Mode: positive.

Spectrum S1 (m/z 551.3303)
133.0902 1
157.0148 1
175.0245 2
261.1131 1 C15H17O4+
338.1210 1 C20H17FNO3+
393.1983 1 C24H26FN2O2+ (C9H18O2 lost)
421.2026 1
449.2116 1 C28H30FO4+ (C5H14N2 lost)
449.2626 10
450.2644 2
451.2762 5
477.2104 1
477.2567 9 C29H34FN2O3+ (C4H10O lost)
478.2657 2
493.2528 3 C29H34FN2O4+ (C4H10 lost)
495.2693 4 C29H36FN2O4+ (C4H8 lost)
496.2548 1
549.3151 10
549.3912 2
551.3311 100 C33H44FN2O4+ precursor
Interpretation: Best ion formula, uncertain: C33H44FN2O4+. This scan alone may not settle the call. Elutes at 8.4 min.
Structure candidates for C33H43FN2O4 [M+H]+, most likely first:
Cc1nc2c(cc(C3CCC(C)(C)CC3)n2C)c(-c2cc(F)c3c(c2C)CCCO3)c1C(OC(C)(C)C)C(=O)O (0.27)
other (0.73)

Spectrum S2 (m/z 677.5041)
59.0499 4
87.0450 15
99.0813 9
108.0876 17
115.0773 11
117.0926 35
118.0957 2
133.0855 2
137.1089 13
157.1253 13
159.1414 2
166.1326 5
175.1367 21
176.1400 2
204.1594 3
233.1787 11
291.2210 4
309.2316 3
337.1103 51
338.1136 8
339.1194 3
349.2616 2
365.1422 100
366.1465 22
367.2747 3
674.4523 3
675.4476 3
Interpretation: Best ion formula, uncertain: C37H70N2NaO7+. This scan alone may not settle the call. Elutes at 9.0 min.

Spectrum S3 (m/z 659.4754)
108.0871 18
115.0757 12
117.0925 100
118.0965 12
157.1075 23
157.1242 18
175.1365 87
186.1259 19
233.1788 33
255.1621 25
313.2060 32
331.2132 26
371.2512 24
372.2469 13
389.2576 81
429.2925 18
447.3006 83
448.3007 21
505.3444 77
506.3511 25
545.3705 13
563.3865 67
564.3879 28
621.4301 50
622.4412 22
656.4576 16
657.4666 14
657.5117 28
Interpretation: Small ions: 157.1242 C9H17O2+. No confident formula. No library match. Elutes at 8.8 min.

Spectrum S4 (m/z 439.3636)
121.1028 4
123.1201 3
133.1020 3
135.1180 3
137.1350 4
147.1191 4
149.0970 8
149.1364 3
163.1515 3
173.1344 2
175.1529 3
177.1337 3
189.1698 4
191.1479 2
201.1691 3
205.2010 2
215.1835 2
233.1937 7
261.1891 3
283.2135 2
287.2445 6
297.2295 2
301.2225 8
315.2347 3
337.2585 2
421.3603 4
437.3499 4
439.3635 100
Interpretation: Small ions: 135.1180 C10H15+, 121.1028 C9H13+. No confident formula. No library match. Elutes at 9.1 min.

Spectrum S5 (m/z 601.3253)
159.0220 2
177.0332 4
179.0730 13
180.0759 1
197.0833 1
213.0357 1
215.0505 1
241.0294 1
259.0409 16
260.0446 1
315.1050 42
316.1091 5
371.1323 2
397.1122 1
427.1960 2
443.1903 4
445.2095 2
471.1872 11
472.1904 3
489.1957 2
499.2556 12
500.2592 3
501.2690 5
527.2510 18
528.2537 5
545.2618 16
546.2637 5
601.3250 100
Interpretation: Losses from the precursor: C4H8 to 545.2618. Ranked ion formulas (unconfirmed): C30H49O12+ (93% of fragment height). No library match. Elutes at 8.2 min.

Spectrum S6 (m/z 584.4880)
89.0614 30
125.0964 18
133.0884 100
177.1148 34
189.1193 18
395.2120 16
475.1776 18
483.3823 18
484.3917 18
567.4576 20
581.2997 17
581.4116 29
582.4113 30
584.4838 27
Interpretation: Losses from the precursor: NH3 to 567.4576. Small ions: 89.0614 C4H9O2+. Possible markers: 89.0614 (polyethylene glycol unit). No confident formula. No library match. Elutes at 8.0 min.

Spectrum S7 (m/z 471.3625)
123.1177 15 C9H15+
135.0815 17 C9H11O+
135.1225 19
147.1181 29 C11H15+
161.1350 16
173.1377 17
178.9970 15
191.1834 15
197.0134 31
339.2751 37
340.2899 15
369.3253 71 C25H41N2+ (C4H6O3 lost)
383.3448 38 C26H43N2+ (C3H4O3 lost)
393.3224 19
411.3385 100 C27H43N2O+ (C2H4O2 lost)
412.3405 44
435.3406 34 C29H43N2O+ (2 H2O lost)
437.3501 20
453.3468 49 C29H45N2O2+ (H2O lost)
454.3550 26
455.3491 17
469.3304 23
Interpretation: Best ion formula, uncertain: C29H47N2O3+. This scan alone may not settle the call. Elutes at 8.0 min.

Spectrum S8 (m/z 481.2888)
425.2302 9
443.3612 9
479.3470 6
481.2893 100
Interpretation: Best ion formula, uncertain: C32H37N2O2+. This scan alone may not settle the call. Elutes at 8.2 min.

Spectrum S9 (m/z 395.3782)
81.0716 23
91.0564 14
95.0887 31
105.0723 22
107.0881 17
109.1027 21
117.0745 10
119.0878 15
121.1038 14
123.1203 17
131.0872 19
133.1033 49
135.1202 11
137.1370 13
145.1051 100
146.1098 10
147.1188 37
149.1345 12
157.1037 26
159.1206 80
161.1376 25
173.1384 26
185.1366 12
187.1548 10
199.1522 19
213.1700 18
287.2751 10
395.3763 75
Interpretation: Small ions: 149.1345 C11H17+, 109.1027 C8H13+, 81.0716 C6H9+. No confident formula. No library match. Elutes at 7.9 min.

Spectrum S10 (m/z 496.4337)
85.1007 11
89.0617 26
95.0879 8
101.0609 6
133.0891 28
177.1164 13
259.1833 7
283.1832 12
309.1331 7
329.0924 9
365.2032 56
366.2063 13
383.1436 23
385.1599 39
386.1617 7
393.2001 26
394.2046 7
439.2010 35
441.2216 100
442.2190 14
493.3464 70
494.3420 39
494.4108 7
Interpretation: Small ions: 89.0617 C4H9O2+, 85.1007 C6H13+. Possible markers: 89.0617 (polyethylene glycol unit). No confident formula. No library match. Elutes at 8.1 min.

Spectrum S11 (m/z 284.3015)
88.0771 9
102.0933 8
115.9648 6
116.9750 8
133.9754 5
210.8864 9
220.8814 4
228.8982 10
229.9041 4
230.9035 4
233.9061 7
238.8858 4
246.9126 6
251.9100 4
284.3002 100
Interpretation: Reads as inorganic or metal-containing ion. Elutes at 8.5 min.

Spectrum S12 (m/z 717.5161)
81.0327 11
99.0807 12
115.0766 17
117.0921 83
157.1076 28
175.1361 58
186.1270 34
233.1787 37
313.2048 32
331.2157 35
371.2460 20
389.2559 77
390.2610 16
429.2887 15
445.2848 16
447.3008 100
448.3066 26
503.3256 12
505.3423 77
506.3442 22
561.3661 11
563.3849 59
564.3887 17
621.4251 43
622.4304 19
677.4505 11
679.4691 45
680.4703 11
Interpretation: No confident formula. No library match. Elutes at 9.2 min.

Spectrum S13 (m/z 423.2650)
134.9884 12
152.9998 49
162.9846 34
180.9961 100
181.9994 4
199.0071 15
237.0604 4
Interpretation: Ranked ion formulas (unconfirmed): C23H39N2O3S+ (91% of fragment height). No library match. Elutes at 7.5 min.

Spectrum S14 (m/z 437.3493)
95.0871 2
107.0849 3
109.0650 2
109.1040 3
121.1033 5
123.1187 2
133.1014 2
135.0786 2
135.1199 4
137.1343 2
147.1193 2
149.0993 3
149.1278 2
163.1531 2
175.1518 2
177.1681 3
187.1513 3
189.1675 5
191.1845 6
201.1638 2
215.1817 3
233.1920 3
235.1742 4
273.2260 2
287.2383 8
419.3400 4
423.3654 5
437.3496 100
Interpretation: Losses from the precursor: H2O to 419.3400. Small ions: 137.1343 C10H17+, 123.1187 C9H15+, 121.1033 C9H13+, 95.0871 C7H11+. No confident formula. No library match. Elutes at 8.9 min.

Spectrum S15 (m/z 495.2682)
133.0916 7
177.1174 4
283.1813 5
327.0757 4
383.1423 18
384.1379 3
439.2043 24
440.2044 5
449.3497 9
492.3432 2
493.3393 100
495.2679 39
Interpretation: The ion is C30H40O4P+. This scan alone may not settle the call. Elutes at 8.0 min.

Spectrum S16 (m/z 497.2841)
133.0896 6
147.1203 5
365.2008 13
385.1511 16 C20H27NaO4P+ (C8H16 lost)
441.2170 46 C24H35NaO4P+ (C4H8 lost)
442.2264 11
494.3421 15
494.5874 6
495.2710 23
495.3443 9
497.2846 100 C28H43NaO4P+ precursor
Interpretation: Ion C28H43NaO4P+, likely [M+Na]+ of C28H43O4P; structure open. Likely class: Organic phosphoric acids and derivatives. Another ion of the same compound would help confirm this. Elutes at 8.2 min.

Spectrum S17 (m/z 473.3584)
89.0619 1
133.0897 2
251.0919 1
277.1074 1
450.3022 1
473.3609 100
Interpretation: Best ion formula, uncertain: C30H49O4+. This scan alone may not settle the call. Elutes at 7.3 min.

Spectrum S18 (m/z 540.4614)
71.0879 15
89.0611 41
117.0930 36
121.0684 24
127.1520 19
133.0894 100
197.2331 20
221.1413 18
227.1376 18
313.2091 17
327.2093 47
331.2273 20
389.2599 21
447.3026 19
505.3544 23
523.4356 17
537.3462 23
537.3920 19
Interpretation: Best ion formula, uncertain: C32H62NO5+. Some main peaks are unassigned, so the spectrum may be mixed. Elutes at 7.9 min.

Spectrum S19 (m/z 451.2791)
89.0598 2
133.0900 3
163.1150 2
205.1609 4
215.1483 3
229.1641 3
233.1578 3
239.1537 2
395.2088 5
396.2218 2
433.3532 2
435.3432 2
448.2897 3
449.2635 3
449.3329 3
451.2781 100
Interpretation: Best ion formula, uncertain: C27H40NaO4+. Another ion of the same compound would help confirm this. Elutes at 7.8 min.

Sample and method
Organism: Homo sapiens
Instrument: maXis
Preparation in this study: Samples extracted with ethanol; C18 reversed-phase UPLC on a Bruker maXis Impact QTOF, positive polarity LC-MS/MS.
Material: skin swab
Clinical group: healthy late preterm infant
Method: C18 RP-UPLC maXis Impact positive mode
